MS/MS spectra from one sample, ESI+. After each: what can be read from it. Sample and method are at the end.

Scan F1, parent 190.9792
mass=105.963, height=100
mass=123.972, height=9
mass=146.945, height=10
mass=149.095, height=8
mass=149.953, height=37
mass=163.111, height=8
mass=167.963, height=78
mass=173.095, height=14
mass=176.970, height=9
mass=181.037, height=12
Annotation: Reads as inorganic or metal-containing ion. RT 44 s.

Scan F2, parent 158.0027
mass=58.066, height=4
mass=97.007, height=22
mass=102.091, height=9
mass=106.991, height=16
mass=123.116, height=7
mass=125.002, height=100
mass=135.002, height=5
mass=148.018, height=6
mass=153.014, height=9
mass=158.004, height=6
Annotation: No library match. No formula scored well. RT 49 s.

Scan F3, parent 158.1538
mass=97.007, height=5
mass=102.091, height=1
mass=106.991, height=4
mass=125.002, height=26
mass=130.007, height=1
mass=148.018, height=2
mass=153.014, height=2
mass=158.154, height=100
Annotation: Best ion formula, uncertain: C9H20NO+. RT 50 s.

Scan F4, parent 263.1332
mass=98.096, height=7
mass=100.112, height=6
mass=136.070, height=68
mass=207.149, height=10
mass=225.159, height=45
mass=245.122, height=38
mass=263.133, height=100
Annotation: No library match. No formula scored well. Precursor loses H2O to 245.122. Small ions: 98.096 C6H12N+. RT 193 s.

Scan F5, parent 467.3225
mass=210.148, height=26 C12H20NO2+
mass=224.127, height=10 C12H18NO3+
mass=227.176, height=12 C12H23N2O2+
mass=228.159, height=7 C12H22NO3+
mass=244.201, height=5 C12H26N3O2+
mass=336.227, height=9 C18H30N3O3+
mass=337.211, height=18 C18H29N2O4+
mass=354.238, height=20 C18H32N3O4+
mass=449.314, height=17
mass=467.321, height=100 C24H43N4O5+ (precursor)
Annotation: C24H43N4O5+; most likely C24H42N4O5 as [M+H]+. No structure assigned. RT 214 s.

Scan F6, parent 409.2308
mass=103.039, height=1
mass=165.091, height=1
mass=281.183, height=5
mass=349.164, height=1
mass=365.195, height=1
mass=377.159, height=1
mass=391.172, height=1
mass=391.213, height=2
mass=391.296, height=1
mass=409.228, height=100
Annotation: Ion formula C19H34N2NaO6+; adduct and structure open. This ion alone may not settle the call. RT 284 s.

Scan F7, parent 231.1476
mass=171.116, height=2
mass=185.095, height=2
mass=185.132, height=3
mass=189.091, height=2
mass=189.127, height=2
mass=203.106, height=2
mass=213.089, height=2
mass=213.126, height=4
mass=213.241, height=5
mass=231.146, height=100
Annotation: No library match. No formula scored well. Small ions: 171.116 C13H15+. RT 316 s.

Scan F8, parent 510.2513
mass=126.022, height=36 C2H8NO3S+
mass=303.210, height=5 C23H27+
mass=321.221, height=45 C23H29O+
mass=323.237, height=10 C23H31O+
mass=339.231, height=100 C23H31O2+
mass=349.216, height=21 C24H29O2+
mass=357.242, height=23 C23H33O3+
mass=367.226, height=83 C24H31O3+
mass=385.237, height=80 C24H33O4+
mass=510.249, height=18 C26H40NO7S+ (precursor)
Annotation: [M+H]+ of C26H39NO7S; probably Taurodehydrocholic acid, CC(CCC(=O)NCCS(=O)(=O)O)C1CCC2C3C(=O)CC4CC(=O)CCC4(C)C3CC(=O)C12C or a near isomer. Likely class: Steroids and steroid derivatives. RT 322 s.
Chance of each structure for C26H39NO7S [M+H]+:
- Taurodehydrocholic acid, CC(CCC(=O)NCCS(=O)(=O)O)C1CCC2C3C(=O)CC4CC(=O)CCC4(C)C3CC(=O)C12C 0.09
- CC(CCC(=O)NCCS(=O)(=O)O)C1CCC2C3CC(=O)C4CC(=O)CCC4(C)C3CC(=O)C12C (in silico) 0.03
- not listed 0.88

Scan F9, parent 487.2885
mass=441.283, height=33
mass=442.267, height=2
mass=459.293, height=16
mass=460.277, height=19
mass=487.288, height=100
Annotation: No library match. Candidate ion formulas, none certain: C24H40N4NaO5+ 0.19. Precursor loses HCN to 460.277, CO to 459.293, CH2O2 to 441.283. RT 329 s.

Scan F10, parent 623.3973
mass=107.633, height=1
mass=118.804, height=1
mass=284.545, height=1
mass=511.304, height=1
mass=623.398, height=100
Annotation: Best ion formula, uncertain: C29H60NaO12+. This ion alone may not settle the call. RT 413 s.

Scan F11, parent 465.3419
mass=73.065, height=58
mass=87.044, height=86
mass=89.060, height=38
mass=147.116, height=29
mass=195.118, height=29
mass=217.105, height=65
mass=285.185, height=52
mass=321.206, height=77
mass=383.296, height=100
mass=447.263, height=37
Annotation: Best ion formula, uncertain: C24H49O8+. This ion alone may not settle the call. RT 447 s.

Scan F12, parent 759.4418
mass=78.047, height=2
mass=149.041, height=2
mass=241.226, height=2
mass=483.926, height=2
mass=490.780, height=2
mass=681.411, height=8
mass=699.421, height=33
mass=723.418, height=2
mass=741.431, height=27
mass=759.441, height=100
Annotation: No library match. No formula scored well. Precursor loses H2O to 741.431, C2H4O2 to 699.421. RT 454 s.

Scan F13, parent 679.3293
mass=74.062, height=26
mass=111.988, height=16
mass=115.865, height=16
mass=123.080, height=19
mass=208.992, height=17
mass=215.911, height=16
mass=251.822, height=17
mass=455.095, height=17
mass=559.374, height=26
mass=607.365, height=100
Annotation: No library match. No formula scored well. Small ions: 123.080 C8H11O+. RT 476 s.

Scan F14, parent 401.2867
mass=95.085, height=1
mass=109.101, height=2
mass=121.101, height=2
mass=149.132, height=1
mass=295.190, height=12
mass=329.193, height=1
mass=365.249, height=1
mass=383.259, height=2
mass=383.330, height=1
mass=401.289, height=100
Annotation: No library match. No formula scored well. Small ions: 149.132 C11H17+, 121.101 C9H13+, 109.101 C8H13+, 95.085 C7H11+. RT 490 s.

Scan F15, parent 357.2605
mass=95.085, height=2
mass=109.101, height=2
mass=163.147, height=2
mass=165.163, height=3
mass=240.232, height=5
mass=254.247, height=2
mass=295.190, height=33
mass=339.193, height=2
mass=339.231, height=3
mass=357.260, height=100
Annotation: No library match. No formula scored well. Small ions: 165.163 C12H21+, 109.101 C8H13+, 95.085 C7H11+. RT 491 s.

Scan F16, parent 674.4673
mass=59.049, height=22 C3H7O+
mass=87.044, height=5 C4H7O2+
mass=89.059, height=4 C4H9O2+
mass=101.059, height=10 C5H9O2+
mass=117.054, height=100 C5H9O3+
mass=117.091, height=16 C6H13O2+
mass=133.086, height=4 C6H13O3+
mass=175.096, height=5 C8H15O4+
Annotation: Best ion formula, uncertain: C32H68NO13+. RT 505 s.

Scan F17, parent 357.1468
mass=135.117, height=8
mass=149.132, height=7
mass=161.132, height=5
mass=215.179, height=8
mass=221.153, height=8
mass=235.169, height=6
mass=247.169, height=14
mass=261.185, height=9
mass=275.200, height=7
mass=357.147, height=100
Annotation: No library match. No formula scored well. Small ions: 161.132 C12H17+, 149.132 C11H17+, 135.117 C10H15+. RT 529 s.

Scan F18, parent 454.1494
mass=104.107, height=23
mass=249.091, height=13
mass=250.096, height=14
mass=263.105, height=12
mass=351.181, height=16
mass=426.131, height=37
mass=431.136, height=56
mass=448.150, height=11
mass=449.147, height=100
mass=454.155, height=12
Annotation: Reads as iron adduct ion (FeC17H35N2O6Cl+). RT 531 s.

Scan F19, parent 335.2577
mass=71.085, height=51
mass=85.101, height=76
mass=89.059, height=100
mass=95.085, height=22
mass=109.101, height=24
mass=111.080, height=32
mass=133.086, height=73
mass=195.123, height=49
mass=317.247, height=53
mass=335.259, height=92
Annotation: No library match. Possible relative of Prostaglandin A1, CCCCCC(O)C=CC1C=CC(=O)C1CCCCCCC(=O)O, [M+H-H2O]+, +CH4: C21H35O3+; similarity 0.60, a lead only. No formula scored well. Precursor loses H2O to 317.247. Small ions: 133.086 C6H13O3+, 111.080 C7H11O+, 109.101 C8H13+, 95.085 C7H11+, 89.059 C4H9O2+, 85.101 C6H13+, 71.085 C5H11+. RT 549 s.

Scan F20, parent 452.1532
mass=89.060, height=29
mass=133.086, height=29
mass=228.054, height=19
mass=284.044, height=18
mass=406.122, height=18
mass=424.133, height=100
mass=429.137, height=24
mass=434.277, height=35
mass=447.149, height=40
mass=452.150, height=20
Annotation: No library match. No formula scored well. Small ions: 133.086 C6H13O3+, 89.060 C4H9O2+. RT 551 s.

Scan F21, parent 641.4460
mass=101.059, height=100 C5H9O2+
mass=234.969, height=23
mass=236.965, height=29
mass=332.945, height=8
mass=334.943, height=12
Annotation: Best ion formula, uncertain: C32H65O12+. This ion alone may not settle the call. RT 556 s.

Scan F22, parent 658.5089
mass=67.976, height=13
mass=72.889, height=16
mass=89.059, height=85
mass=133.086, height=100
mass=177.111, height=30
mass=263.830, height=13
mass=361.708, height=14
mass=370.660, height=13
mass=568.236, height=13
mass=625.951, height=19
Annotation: [M+NH4]+ of C33H68O11; a weak lead is C13-Alcohol-10-ethoxylate, CCCCCCCCCCCCCOCCOCCOCCOCCOCCOCCOCCOCCOCCOCCO or something close to it. RT 671 s.

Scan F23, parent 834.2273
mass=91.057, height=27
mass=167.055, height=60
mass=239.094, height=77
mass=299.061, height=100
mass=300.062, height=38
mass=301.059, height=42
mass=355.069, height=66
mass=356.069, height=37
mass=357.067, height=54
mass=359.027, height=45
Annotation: Reads as siloxane background ion. RT 772 s.

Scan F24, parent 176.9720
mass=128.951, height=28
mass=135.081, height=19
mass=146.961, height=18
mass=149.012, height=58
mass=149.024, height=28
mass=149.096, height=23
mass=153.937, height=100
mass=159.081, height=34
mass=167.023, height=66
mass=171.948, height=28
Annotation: Reads as metal adduct ion. A better scan would help confirm this. RT 900 s.

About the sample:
Source given for the study: environmental samples
MS platform: LTQ Orbitrap Elite
Preparation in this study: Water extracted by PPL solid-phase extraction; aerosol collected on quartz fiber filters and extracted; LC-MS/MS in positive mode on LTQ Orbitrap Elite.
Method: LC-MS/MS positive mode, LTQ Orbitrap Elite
Latitude and longitude as deposited: 32.63 N, 117.14 W
Setting: coastal air
Material: aerosol
Study: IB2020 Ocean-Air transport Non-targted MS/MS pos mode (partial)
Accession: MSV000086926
